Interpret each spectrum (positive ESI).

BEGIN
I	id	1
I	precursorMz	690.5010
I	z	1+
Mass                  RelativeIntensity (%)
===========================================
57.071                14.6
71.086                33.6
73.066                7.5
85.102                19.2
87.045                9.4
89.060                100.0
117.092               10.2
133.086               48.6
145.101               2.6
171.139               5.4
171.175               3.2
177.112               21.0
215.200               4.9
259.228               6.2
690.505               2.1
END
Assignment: Tentatively CCCCCCCCCOCCOCCOCCOCCOCCOCCOCCOCCOCCOCCOCCOCCO (C33H68O13, [M+NH4]+). (p = 0.53). Eluted at 15.4 min.
Possible structures for C33H68O13 [M+NH4]+ (probability): CCCCCCCCCOCCOCCOCCOCCOCCOCCOCCOCCOCCOCCOCCOCCO (0.53) | none of these (0.47)

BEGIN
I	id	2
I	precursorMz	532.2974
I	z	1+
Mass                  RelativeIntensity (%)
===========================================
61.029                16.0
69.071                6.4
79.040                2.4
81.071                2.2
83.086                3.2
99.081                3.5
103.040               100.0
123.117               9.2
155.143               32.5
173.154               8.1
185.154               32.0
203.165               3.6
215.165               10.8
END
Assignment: Small ions: 123.117 C9H15+, 103.040 C4H7O3+, 61.029 C2H5O2+. Candidate ion formulas, none certain: C22H46NO13+, score 0.56. The first would be C22H42O13 as [M+NH4]+. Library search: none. Eluted at 15.4 min.

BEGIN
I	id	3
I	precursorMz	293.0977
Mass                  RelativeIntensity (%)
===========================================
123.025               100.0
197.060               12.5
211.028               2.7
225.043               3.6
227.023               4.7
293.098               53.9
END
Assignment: Likely formula C19H13FO2 ([M+H]+, ion C19H14FO2+). (p = 0.70). Eluted at 15.4 min.
Possible structures for C19H13FO2 [M+H]+ (probability): (4-phenylphenyl) 4-fluorobenzoate, O=C(Oc1ccc(-c2ccccc2)cc1)c1ccc(F)cc1 (0.27) | (4-fluorophenyl)-(4-phenoxyphenyl)methanone, O=C(c1ccc(F)cc1)c1ccc(Oc2ccccc2)cc1 (0.12) | (4-phenylphenyl) 3-fluorobenzoate, O=C(Oc1ccc(-c2ccccc2)cc1)c1cccc(F)c1 (0.06) | (4-phenylphenyl) 2-fluorobenzoate, O=C(Oc1ccc(-c2ccccc2)cc1)c1ccccc1F (0.03) | none of these (0.52)

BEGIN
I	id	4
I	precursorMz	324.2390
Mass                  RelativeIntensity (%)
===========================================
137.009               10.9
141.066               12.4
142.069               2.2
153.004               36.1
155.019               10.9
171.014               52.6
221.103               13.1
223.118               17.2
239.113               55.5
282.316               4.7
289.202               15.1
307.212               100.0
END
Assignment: Losses from the precursor: NH3 to 307.212, H2O + NH3 to 289.202. Small ions: 141.066 C6H9N2O2+. Formula: undetermined. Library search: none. Eluted at 15.4 min.

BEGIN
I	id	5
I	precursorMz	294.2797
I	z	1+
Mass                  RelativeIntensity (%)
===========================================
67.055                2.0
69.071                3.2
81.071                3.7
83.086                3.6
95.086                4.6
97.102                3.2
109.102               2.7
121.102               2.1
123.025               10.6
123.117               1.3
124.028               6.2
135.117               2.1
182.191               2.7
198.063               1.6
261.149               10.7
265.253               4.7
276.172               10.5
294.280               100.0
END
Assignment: Ion formula probably C19H36NO+. (p = 0.59). Eluted at 15.4 min.
Possible structures for C19H35NO [M+H]+ (probability): hydroxy perhexiline, OC1CCC(C(CC2CCCCN2)C2CCCCC2)CC1 (0.38) | none of these (0.62)

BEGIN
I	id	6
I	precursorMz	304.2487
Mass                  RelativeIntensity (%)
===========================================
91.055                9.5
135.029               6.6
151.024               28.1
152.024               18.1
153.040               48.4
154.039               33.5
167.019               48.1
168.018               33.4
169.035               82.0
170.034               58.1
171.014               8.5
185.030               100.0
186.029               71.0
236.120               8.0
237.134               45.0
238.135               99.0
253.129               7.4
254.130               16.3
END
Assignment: Composition C16H34NO4+; not identified further. This scan alone may not settle the call. Much of the strong signal is not assigned to this ion. Eluted at 15.4 min.

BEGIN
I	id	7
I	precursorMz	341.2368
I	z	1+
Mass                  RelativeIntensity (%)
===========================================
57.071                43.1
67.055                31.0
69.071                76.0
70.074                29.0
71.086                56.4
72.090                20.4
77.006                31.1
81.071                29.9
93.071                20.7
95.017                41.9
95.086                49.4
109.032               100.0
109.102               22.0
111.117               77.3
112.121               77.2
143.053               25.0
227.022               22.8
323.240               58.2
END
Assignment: Small ions: 111.117 C8H15+, 71.086 C5H11+, 69.071 C5H9+. Formula: undetermined. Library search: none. Eluted at 15.4 min.

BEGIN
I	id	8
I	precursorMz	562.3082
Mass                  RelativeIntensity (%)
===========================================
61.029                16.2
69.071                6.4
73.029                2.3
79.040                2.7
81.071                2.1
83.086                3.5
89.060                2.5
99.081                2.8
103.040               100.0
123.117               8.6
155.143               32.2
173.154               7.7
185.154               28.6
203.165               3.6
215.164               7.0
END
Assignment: Small ions: 123.117 C9H15+, 103.040 C4H7O3+, 61.029 C2H5O2+. Candidate ion formulas, none certain: C23H48NO14+, score 0.56. The first would be C23H44O14 as [M+NH4]+. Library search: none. Eluted at 15.4 min.

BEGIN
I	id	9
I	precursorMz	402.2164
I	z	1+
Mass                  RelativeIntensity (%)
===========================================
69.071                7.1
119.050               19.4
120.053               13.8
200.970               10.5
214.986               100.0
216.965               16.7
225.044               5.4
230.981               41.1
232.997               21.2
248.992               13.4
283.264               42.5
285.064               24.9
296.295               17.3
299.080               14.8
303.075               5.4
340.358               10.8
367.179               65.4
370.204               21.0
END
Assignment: Losses from the precursor: H2O + NH3 to 367.179. Small ions: 69.071 C5H9+. Formula: undetermined. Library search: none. Eluted at 15.4 min.

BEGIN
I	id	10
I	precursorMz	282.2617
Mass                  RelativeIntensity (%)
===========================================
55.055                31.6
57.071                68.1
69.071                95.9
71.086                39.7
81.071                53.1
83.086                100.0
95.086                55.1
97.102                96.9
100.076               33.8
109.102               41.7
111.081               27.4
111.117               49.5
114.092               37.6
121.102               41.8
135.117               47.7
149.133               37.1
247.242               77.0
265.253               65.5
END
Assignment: Small ions: 81.071 C6H9+, 69.071 C5H9+, 57.071 C4H9+. Formula: undetermined. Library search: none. Eluted at 15.4 min.

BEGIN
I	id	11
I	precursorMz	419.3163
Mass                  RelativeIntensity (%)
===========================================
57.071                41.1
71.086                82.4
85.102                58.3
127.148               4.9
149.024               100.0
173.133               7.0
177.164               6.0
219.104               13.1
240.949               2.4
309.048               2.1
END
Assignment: Likely formula C26H42O4 ([M+H]+, ion C26H43O4+). Likely class: Benzene and substituted derivatives. (p = 0.96). Eluted at 15.5 min.
Possible structures for C26H42O4 [M+H]+ (probability): Diisononyl phthalate, CC(C)CCCCCCOC(=O)c1ccccc1C(=O)OCCCCCCC(C)C (0.30) | Bis(3,5,5-trimethylhexyl) phthalate, CC(CCOC(=O)c1ccccc1C(=O)OCCC(C)CC(C)(C)C)CC(C)(C)C (0.05) | bis(2,4-dimethylheptyl) benzene-1,2-dicarboxylate, CCCC(C)CC(C)COC(=O)c1ccccc1C(=O)OCC(C)CC(C)CCC (0.03) | none of these (0.62)

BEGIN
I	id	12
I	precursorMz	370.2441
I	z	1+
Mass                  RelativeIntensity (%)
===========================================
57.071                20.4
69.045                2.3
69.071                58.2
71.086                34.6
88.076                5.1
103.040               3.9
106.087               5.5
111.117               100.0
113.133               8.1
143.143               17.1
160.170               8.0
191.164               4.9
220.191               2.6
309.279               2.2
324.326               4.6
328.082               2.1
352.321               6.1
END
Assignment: Ion formula probably C16H36NO8+. (p = 0.60). Eluted at 15.5 min.

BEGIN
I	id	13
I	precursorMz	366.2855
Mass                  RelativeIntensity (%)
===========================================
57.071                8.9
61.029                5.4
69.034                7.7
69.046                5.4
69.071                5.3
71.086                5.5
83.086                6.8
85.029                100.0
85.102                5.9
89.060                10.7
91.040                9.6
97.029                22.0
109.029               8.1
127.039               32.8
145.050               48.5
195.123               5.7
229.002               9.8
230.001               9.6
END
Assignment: Tentatively Lauryl glucoside, CCCCCCCCCCCCOC1OC(CO)C(O)C(O)C1O or a related isomer (C18H36O6, [M+NH4]+). (p = 0.50). Eluted at 15.5 min.
Possible structures for C18H36O6 [M+NH4]+ (probability): Lauryl glucoside, CCCCCCCCCCCCOC1OC(CO)C(O)C(O)C1O (0.34) | 2-dodecan-2-yloxy-6-(hydroxymethyl)oxane-3,4,5-triol, CCCCCCCCCCC(C)OC1OC(CO)C(O)C(O)C1O (0.04) | none of these (0.62)

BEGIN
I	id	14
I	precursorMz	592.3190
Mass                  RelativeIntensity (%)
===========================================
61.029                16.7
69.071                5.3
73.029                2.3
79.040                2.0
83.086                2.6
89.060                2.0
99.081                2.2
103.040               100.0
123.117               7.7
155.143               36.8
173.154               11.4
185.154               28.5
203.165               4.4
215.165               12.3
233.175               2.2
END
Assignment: Ion formula probably C24H50NO15+. (p = 0.66). Eluted at 15.5 min.

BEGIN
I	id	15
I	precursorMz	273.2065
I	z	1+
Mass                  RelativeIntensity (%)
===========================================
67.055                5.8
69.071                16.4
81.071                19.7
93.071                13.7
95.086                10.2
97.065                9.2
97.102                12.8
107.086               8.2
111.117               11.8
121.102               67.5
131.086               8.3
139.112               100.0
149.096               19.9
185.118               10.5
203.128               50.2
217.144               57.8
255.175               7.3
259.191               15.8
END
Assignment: Losses from the precursor: C4H8 to 217.144. Tentatively 10-O-butyl 1-O-methyl decanedioate, CCCCOC(=O)CCCCCCCCC(=O)OC or a related isomer (C15H28O4, [M+H]+). (p = 0.52). Eluted at 15.5 min.
Possible structures for C15H28O4 [M+H]+ (probability): 10-O-butyl 1-O-methyl decanedioate, CCCCOC(=O)CCCCCCCCC(=O)OC (0.29) | none of these (0.71)

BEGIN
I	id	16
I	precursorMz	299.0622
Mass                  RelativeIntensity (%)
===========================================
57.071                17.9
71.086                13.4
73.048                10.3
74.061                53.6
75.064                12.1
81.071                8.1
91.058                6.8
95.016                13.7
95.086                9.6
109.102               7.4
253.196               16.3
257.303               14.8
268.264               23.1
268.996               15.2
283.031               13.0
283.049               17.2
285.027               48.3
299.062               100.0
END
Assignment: Small ions: 74.061 C3H8NO+, 71.086 C5H11+, 57.071 C4H9+. Formula: undetermined. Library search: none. Eluted at 15.6 min.

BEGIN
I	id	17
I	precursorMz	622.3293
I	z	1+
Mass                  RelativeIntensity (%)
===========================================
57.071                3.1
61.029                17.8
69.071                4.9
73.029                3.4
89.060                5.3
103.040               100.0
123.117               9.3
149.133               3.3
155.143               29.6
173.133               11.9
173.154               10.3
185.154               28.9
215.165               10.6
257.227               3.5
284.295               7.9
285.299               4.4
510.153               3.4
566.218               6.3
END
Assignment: Small ions: 173.133 C13H17+, 103.040 C4H7O3+, 61.029 C2H5O2+. Candidate ion formulas, none certain: C25H52NO16+, score 0.41. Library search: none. Eluted at 15.6 min.

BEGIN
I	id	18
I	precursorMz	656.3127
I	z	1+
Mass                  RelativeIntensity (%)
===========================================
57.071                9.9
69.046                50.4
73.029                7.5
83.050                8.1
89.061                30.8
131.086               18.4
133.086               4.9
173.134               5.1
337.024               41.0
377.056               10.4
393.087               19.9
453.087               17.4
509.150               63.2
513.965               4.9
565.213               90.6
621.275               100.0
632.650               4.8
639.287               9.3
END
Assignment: Small ions: 131.086 C10H11+, 89.061 C4H9O2+, 69.046 C3H5N2+. Formula: undetermined. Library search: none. Eluted at 15.6 min.

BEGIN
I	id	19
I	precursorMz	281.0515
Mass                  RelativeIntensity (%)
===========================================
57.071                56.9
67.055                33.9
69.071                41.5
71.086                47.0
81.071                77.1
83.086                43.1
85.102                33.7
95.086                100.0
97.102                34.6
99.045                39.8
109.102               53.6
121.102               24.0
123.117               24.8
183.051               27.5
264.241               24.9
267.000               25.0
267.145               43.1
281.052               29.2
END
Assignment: Small ions: 71.086 C5H11+, 69.071 C5H9+, 57.071 C4H9+. Formula: undetermined. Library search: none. Eluted at 15.6 min.

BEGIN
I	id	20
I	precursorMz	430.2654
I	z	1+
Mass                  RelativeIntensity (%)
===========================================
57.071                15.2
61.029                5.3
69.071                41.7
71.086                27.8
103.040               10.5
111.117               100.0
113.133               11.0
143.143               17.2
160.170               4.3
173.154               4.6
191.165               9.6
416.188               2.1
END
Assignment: Small ions: 111.117 C8H15+, 71.086 C5H11+, 69.071 C5H9+. Candidate ion formulas, none certain: C18H40NO10+, score 0.61. The first would be C18H36O10 as [M+NH4]+. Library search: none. Eluted at 15.6 min.

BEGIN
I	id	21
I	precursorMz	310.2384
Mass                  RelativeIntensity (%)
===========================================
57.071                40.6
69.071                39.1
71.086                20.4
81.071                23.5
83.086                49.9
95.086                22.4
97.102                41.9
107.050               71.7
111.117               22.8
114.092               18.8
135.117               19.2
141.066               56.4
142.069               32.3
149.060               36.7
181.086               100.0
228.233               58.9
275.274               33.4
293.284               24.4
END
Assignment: Ion formula probably C18H32NO3+. (p = 0.84). Eluted at 15.6 min.

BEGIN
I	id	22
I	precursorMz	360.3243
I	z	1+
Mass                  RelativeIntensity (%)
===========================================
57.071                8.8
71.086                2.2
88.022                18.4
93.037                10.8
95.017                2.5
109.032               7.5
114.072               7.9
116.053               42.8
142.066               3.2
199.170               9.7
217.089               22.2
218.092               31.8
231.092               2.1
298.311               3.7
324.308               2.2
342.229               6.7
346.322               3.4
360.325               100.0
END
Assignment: Small ions: 142.066 C10H8N+, 71.086 C5H11+, 57.071 C4H9+. Formula: undetermined. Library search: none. Eluted at 15.6 min.

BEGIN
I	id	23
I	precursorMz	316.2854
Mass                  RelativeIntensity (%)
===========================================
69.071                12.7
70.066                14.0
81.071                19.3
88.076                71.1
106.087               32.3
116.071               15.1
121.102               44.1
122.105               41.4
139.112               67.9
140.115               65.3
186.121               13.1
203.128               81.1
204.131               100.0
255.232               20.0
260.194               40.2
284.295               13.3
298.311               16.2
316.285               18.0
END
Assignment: Ion formula probably C18H38NO3+. Eluted at 15.6 min.

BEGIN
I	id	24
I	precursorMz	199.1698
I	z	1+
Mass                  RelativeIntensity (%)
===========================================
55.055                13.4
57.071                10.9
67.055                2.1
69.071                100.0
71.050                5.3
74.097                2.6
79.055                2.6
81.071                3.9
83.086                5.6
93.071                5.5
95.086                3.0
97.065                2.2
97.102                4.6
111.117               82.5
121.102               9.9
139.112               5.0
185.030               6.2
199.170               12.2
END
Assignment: Likely formula C12H22O2 ([M+H]+, ion C12H23O2+). (p = 0.88). Eluted at 15.7 min.

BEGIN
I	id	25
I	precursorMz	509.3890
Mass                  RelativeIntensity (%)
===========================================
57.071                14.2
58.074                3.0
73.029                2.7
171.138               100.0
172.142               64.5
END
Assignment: Likely formula C26H50O8 ([M+NH4]+, ion C26H54NO8+). The selected precursor is its M+1 isotope peak. (p = 0.91). Eluted at 15.7 min.

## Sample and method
Acquired on: Q Exactive
Run type: blank
Title: Tiny Earth JGI strains Batch 1
MassIVE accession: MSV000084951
